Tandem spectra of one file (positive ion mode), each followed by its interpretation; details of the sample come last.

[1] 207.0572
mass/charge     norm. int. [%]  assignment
207.0576        63              C12H12ClO+ precursor
183.9727        9
179.0622        26              C11H12Cl+ (CO lost)
172.9536        8
163.0314        9               C10H8Cl+ (C2H4O lost)
155.9774        11
138.9949        27              C7H4ClO+ (C5H8 lost)
132.9751        10
131.9750        9
125.0157        100             C7H6Cl+ (C5H6O lost)
123.9698        8
122.9694        17
95.0862         11
95.0497         12              C6H7O+
93.0707         9               C7H9+
81.0705         14              C6H9+
79.0550         9               C6H7+
67.0550         24              C5H7+
Interpretation: Tentative composition C12H12ClO+. This ion alone may not settle the call. tR 7.2 min.

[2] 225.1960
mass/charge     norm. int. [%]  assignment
225.1965        100             C13H25N2O+ precursor
208.0607        18
201.9730        4
180.0656        9
156.9757        3
143.1181        9               C7H15N2O+ (C6H10 lost)
126.0190        14
125.0157        11
122.0195        5
100.1127        32              C6H14N+
95.0861         9               C7H11+
83.0862         16              C6H11+
81.0704         6               C6H9+
69.0706         3               C5H9+
67.0551         7               C5H7+
61.0405         15
57.0707         3               C4H9+
55.0551         10              C4H7+
Interpretation: Likely Dicyclohexylurea, O=C(NC1CCCCC1)NC1CCCCC1 or a close isomer (C13H24N2O, [M+H]+). Class: Organic carbonic acids and derivatives. tR 7.2 min.
Possible structures for C13H24N2O [M+H]+ (probability): Dicyclohexylurea, O=C(NC1CCCCC1)NC1CCCCC1, p=0.46; not listed, p=0.54

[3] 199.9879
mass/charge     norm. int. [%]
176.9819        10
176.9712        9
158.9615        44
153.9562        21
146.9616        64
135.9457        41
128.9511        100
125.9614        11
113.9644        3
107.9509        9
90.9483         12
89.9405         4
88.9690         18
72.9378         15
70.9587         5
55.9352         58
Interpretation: Likely inorganic or metal-containing ion. tR 7.2 min.

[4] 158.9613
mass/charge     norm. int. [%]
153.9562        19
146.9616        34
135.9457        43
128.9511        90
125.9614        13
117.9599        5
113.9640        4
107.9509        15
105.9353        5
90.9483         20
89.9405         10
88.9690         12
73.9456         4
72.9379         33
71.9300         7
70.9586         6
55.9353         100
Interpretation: Likely inorganic or metal-containing ion. tR 7.2 min.

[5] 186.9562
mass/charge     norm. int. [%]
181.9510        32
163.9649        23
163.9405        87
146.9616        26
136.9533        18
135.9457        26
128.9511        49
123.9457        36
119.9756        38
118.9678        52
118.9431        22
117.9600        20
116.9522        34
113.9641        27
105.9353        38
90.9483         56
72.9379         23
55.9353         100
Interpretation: Likely inorganic or metal-containing ion. tR 7.2 min.

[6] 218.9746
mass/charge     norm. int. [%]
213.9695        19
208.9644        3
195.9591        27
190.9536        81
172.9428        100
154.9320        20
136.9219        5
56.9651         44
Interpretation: Likely inorganic or metal-containing ion. tR 7.2 min.

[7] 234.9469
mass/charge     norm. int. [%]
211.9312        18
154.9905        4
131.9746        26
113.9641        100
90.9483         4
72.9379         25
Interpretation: Likely inorganic or metal-containing ion. tR 7.3 min.

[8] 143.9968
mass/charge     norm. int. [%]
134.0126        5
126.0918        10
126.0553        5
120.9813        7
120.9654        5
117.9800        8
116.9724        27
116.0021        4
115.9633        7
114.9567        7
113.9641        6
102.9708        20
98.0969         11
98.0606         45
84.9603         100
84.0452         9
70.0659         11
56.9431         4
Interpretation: Likely inorganic or metal-containing ion. This scan alone may not settle the call. tR 7.3 min.

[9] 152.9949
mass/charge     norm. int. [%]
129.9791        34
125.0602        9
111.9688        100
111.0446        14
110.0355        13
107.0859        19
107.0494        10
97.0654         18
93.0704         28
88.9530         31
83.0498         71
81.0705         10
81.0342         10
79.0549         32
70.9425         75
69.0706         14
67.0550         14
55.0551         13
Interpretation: Unassigned. tR 7.3 min.

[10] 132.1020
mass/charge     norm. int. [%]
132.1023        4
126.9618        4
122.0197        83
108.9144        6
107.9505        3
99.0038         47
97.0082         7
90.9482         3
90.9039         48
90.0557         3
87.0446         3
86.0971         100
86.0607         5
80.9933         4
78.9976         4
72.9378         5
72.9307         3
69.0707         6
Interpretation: Ion C6H14NO2+, likely [M+H]+ of C6H13NO2; structure open. Some main peaks are unassigned, so the spectrum may be mixed. tR 7.3 min.

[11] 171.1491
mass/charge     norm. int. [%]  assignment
171.1495        100             C9H19N2O+ precursor
153.0914        6
147.9694        7
147.9456        14
129.9346        6
107.0860        10              C8H11+ (CH8N2O lost)
97.0653         7               C6H9O+ (C3H10N2 lost)
95.0861         6               C7H11+ (C2H8N2O lost)
93.0705         8               C7H9+ (C2H10N2O lost)
89.0716         83              C3H9N2O+ (C6H10 lost)
88.9532         24
88.9085         10
83.0862         29              C6H11+ (C3H8N2O lost)
79.0549         7               C6H7+ (C3H12N2O lost)
72.0451         85              C3H6NO+ (C6H13N lost)
69.0706         16              C5H9+
67.0551         7               C5H7+
55.0551         26              C4H7+
Interpretation: Ion C9H19N2O+, likely [M+H]+ of C9H18N2O; structure open. tR 7.3 min.
Possible structures for C9H18N2O [M+H]+ (probability): 3-Cyclohexyl-1,1-dimethylurea, CN(C)C(=O)NC1CCCCC1, p=0.23; not listed, p=0.77

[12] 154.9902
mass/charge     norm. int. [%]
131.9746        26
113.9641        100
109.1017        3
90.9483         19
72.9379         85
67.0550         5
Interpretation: Likely inorganic or metal-containing ion. tR 7.3 min.

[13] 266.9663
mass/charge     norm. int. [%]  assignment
266.9678        5               C3H9O10P2+ precursor
249.1857        6
243.8906        10
220.9065        10
192.9112        5
168.9900        55              C3H6O6P+ (H3PO4 lost)
140.9950        100             C2H6O5P+
109.1016        10
98.9848         29              H4O4P+
97.1015         5
95.0862         23
83.0863         7
81.0707         20
71.0864         8
69.0708         14
67.0551         10
57.0707         10
55.0552         11
Interpretation: Tentative composition C3H9O10P2+. This spectrum alone may not be enough to confirm it. tR 7.3 min.
Possible structures for C3H8O10P2 [M+H]+ (probability): 2,3-Bisphosphoglyceric acid, O=C(O)C(COP(=O)(O)O)OP(=O)(O)O, p=0.31; 1,3-Bisphosphoglyceric acid, O=C(OP(=O)(O)O)C(O)COP(=O)(O)O, p=0.24; phosphono 3-hydroxy-2-phosphonooxypropanoate, O=C(OP(=O)(O)O)C(CO)OP(=O)(O)O, p=0.06; (1,2-dihydroxy-3-oxo-3-phosphonooxypropyl)phosphonic acid, O=C(OP(=O)(O)O)C(O)C(O)P(=O)(O)O, p=0.05; not listed, p=0.34

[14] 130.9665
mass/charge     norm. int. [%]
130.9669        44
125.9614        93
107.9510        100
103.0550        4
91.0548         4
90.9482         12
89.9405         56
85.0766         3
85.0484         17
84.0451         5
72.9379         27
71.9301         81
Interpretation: Likely inorganic or metal-containing ion. tR 7.3 min.

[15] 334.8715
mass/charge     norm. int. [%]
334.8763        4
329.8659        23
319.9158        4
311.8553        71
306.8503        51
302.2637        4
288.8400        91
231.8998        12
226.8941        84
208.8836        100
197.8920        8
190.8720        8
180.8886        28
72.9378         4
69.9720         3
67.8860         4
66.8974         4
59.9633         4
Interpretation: Likely inorganic or metal-containing ion. tR 7.3 min.

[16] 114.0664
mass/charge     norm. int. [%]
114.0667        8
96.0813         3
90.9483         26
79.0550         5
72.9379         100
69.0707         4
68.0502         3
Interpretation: Tentative composition C4H8N3O+. Some main peaks are unassigned, so the spectrum may be mixed. tR 7.3 min.

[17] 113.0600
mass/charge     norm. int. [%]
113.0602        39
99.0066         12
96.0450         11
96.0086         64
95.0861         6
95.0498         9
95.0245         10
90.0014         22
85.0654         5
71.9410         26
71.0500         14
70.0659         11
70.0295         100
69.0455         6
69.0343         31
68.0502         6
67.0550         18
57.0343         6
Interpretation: Mass differences fit C2H2O to 71.0500, CH2O2 to 67.0550. By mass alone: 95.0498 C6H7O+, 85.0654 C5H9O+, 71.0500 C4H7O+, 70.0295 C3H4NO+, 69.0455 C3H5N2+, 69.0343 C4H5O+, 68.0502 C4H6N+, 67.0550 C5H7+, 57.0343 C3H5O+. tR 7.3 min.

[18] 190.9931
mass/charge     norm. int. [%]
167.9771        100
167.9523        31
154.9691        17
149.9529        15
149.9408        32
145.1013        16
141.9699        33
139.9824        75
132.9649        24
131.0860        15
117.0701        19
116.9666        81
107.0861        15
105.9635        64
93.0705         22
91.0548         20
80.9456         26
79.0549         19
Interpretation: Likely inorganic or metal-containing ion. tR 7.3 min.

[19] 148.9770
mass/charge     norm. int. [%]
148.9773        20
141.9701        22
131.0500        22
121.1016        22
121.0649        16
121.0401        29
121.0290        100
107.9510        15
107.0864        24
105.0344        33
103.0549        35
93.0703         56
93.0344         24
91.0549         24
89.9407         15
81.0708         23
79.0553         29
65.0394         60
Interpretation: Not annotated. tR 7.3 min.

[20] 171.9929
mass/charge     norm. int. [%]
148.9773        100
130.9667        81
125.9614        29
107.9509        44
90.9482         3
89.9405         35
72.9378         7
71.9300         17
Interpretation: Likely inorganic or metal-containing ion. tR 7.4 min.

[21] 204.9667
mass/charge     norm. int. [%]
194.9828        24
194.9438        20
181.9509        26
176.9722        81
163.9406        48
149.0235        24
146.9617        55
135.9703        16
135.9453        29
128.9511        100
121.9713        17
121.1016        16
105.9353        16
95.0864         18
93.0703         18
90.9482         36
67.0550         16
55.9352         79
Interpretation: Likely inorganic or metal-containing ion. tR 7.4 min.

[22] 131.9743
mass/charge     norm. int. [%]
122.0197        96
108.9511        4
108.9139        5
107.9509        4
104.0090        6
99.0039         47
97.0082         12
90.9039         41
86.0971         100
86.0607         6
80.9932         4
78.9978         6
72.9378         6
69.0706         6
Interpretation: Unknown. tR 7.4 min.

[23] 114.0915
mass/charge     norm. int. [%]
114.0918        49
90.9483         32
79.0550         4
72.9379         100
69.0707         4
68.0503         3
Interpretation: Tentative composition C6H12NO+. Some main peaks are unassigned, so the spectrum may be mixed. tR 7.4 min.

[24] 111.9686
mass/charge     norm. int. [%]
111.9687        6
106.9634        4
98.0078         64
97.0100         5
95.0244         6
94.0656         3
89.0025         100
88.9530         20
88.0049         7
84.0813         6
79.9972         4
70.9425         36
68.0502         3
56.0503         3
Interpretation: No annotation. tR 7.4 min.

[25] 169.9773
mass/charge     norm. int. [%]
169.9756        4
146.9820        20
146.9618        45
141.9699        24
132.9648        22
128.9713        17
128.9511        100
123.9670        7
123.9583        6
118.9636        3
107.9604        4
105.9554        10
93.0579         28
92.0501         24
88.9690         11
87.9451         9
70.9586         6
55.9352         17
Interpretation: Likely inorganic or metal-containing ion. tR 7.4 min.

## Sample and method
Species: Mus musculus
Instrument: Q Exactive Plus
Health: influenza
Method: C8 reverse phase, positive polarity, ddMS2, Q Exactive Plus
Treatment: influenza A virus infection
Extract: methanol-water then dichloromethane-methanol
Material: lung tissue
Latitude and longitude as deposited: 35.19 N, 97.44 W
Project: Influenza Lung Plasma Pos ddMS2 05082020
